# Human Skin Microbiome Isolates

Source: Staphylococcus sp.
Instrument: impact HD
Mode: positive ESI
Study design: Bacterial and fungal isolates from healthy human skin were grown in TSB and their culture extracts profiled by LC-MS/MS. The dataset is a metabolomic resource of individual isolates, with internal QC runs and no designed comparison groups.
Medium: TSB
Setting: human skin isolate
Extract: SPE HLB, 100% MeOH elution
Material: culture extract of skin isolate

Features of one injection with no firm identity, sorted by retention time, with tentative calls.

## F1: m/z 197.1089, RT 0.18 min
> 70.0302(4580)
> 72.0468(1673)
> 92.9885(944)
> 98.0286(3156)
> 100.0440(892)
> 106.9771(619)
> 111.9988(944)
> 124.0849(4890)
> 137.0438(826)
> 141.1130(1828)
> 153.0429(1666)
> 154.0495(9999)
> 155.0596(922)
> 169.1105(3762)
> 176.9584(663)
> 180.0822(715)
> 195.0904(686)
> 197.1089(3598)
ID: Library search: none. No formula scored well.

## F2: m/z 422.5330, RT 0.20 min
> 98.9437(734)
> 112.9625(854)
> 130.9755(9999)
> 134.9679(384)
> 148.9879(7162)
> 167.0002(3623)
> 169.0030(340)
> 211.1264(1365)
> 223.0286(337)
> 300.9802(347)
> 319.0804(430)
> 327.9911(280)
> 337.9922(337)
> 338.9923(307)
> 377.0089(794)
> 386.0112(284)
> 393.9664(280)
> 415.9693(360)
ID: Likely inorganic or metal-containing ion.

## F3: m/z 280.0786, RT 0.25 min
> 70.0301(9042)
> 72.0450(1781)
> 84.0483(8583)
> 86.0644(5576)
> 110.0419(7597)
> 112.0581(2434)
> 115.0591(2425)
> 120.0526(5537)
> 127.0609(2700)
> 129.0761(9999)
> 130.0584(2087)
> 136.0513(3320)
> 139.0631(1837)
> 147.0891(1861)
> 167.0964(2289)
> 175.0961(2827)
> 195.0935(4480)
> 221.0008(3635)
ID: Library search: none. No formula scored well.

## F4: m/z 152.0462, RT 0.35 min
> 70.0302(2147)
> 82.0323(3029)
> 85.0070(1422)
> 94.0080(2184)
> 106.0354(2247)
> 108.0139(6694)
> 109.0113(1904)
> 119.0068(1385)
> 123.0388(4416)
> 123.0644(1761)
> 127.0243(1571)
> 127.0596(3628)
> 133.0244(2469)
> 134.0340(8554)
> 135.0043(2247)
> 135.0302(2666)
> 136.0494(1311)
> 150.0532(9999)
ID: Ion formula probably C6H6N3O2+. A better scan would help confirm this. Some main peaks are unassigned, so the spectrum may be mixed.

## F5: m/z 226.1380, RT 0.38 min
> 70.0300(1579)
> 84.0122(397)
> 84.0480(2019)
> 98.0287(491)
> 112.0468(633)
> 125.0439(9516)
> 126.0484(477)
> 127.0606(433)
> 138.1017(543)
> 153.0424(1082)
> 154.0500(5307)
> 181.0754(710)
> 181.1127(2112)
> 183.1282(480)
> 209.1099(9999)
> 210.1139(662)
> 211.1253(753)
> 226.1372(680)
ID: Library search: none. No formula scored well. Precursor loses NH3 to 209.1099.

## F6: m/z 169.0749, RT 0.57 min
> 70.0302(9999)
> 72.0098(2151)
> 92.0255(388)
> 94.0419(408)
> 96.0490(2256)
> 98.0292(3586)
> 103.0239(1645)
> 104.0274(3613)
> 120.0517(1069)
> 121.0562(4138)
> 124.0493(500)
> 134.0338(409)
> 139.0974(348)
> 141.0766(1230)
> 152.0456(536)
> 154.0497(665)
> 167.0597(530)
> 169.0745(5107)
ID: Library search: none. No formula scored well. Fragments with one fitting formula: 154.0497 C7H8NO3+.

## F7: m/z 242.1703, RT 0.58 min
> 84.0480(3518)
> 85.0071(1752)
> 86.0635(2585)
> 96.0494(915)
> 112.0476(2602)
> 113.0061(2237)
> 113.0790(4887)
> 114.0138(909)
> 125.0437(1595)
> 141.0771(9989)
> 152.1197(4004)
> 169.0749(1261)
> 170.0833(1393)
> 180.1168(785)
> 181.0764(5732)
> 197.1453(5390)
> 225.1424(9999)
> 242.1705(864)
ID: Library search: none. No formula scored well. Precursor loses NH3 to 225.1424.

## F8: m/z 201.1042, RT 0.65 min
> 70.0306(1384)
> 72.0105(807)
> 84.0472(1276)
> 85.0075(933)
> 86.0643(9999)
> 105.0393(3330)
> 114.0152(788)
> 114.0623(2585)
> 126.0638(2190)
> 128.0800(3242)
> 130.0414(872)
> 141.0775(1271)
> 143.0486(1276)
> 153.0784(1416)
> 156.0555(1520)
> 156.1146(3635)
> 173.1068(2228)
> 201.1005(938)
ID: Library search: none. No formula scored well.

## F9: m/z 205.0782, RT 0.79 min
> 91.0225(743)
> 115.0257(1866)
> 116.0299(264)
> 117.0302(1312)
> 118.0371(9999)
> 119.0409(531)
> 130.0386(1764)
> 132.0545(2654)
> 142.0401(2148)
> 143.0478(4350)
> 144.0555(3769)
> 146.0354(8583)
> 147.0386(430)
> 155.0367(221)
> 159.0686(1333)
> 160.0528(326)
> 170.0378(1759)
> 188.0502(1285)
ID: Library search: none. No formula scored well. Precursor loses NH3 to 188.0502.

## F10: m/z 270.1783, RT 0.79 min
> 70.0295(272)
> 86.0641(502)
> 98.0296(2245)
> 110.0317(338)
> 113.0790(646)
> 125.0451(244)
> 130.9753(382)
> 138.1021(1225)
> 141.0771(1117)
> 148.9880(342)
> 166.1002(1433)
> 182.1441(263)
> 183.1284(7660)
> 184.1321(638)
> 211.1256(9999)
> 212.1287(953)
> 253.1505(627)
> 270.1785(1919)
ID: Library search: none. No formula scored well.

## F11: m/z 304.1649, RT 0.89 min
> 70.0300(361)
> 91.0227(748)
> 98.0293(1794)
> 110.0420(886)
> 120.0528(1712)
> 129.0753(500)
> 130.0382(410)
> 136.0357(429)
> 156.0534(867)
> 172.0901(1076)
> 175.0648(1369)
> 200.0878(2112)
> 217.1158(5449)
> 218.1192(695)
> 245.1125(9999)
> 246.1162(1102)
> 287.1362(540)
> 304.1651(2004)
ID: Probably not a sample metabolite as such: magnesium adduct ion, MgC14H29O3Cl+.

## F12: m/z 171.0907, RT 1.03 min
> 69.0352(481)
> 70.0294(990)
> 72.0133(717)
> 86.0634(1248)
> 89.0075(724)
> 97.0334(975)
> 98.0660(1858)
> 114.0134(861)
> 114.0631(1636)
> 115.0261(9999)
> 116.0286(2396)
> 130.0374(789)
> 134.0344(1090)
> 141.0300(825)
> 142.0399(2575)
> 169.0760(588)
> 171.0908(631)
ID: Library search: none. No formula scored well.

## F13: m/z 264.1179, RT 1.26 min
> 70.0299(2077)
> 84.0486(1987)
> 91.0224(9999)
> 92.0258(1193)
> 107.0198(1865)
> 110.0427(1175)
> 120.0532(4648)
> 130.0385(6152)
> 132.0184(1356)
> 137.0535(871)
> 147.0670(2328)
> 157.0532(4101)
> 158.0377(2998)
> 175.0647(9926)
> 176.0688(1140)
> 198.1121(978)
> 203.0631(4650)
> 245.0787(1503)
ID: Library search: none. No formula scored well.

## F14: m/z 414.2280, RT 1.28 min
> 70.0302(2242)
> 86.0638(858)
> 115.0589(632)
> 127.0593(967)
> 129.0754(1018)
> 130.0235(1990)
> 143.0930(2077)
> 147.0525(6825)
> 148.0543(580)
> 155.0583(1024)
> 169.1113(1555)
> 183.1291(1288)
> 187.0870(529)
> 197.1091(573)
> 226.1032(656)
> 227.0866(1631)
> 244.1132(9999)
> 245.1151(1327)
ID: Probably not a sample metabolite as such: magnesium adduct ion, MgC18H36N3O4S+.

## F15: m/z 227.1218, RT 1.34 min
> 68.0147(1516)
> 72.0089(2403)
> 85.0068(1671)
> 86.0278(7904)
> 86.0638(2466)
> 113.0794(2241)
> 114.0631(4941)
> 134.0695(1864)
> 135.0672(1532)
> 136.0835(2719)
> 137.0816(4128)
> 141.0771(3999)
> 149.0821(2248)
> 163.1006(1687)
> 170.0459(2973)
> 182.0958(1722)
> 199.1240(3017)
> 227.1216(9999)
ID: The ion at 114.0631 would be the monomer if this is a proton-bound dimer. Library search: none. No formula scored well.

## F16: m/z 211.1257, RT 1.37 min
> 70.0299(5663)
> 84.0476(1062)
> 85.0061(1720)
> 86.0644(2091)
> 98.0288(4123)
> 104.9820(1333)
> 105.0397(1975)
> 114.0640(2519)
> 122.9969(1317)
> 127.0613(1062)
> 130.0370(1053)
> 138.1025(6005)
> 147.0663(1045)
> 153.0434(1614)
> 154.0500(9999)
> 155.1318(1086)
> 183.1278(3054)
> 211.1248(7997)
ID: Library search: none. No formula scored well.

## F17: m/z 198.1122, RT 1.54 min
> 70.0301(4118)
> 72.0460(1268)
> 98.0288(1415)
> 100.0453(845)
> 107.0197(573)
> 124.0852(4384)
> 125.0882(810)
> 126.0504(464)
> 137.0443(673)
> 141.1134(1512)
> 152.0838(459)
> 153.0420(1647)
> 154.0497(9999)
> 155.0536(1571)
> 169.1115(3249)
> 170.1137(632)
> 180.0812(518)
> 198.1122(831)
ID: Ion formula probably C10H16NO3+.

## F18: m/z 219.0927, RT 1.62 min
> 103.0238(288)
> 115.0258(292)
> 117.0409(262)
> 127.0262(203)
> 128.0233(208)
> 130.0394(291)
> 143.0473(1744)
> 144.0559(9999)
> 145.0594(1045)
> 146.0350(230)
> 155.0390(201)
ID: Likely inorganic or metal-containing ion. A better scan would help confirm this.

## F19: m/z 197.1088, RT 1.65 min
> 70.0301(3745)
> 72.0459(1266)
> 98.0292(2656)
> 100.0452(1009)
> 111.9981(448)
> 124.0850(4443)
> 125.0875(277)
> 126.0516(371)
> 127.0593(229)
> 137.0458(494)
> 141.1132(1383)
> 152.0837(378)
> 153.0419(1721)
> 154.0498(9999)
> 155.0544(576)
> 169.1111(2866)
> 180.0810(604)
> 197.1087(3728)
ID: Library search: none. No formula scored well.

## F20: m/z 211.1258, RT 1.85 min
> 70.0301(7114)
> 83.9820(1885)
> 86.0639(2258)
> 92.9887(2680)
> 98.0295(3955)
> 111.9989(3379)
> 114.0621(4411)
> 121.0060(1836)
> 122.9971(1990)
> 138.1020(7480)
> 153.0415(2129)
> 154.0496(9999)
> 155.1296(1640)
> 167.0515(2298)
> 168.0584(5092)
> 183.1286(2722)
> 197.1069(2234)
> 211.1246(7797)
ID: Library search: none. No formula scored well.

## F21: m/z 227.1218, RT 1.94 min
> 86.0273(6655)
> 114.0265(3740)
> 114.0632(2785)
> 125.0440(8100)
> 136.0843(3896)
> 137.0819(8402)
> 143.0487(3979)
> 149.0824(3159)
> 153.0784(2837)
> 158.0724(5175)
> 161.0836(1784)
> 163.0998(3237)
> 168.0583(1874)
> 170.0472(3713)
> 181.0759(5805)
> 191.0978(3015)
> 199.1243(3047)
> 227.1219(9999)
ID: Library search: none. No formula scored well.

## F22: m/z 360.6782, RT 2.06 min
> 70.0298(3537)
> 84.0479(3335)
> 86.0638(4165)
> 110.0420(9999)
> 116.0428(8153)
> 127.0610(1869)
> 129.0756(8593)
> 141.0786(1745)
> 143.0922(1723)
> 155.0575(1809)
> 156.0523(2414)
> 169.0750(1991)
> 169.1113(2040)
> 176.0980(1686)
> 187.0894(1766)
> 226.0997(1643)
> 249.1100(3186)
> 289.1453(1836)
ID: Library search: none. No formula scored well. Fragments with one fitting formula: 143.0922 C5H11N4O+.

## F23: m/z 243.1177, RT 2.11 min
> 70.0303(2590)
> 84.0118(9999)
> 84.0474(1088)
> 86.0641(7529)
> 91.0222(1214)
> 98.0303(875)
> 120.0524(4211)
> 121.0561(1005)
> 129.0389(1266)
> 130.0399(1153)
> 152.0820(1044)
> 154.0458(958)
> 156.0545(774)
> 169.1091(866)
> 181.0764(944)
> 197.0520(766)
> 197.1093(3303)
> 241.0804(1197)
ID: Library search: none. No formula scored well.

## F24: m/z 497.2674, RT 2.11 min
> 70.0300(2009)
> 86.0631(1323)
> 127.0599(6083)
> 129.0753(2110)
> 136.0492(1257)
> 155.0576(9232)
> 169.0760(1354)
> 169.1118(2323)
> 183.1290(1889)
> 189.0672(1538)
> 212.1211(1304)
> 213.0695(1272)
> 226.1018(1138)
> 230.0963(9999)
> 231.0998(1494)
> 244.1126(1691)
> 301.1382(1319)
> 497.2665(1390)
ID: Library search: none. No formula scored well.

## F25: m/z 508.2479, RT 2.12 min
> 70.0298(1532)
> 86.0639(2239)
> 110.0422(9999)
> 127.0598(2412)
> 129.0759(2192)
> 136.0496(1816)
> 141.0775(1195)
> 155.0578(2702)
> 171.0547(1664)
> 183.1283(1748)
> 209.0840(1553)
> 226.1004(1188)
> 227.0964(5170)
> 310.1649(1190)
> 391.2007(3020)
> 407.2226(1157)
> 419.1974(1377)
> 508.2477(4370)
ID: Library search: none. No formula scored well. Fragments with one fitting formula: 141.0775 C5H9N4O+.
